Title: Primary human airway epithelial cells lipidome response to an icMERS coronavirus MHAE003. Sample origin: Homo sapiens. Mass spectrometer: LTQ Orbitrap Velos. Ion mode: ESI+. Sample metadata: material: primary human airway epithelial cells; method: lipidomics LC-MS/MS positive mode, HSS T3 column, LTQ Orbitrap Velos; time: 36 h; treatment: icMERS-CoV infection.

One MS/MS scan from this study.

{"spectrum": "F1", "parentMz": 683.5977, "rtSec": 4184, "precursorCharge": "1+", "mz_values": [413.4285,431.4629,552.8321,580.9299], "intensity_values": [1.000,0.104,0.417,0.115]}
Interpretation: Best ion formula, uncertain: C42H83O4S+. This scan alone may not settle the call. Some main peaks are unassigned, so the spectrum may be mixed.
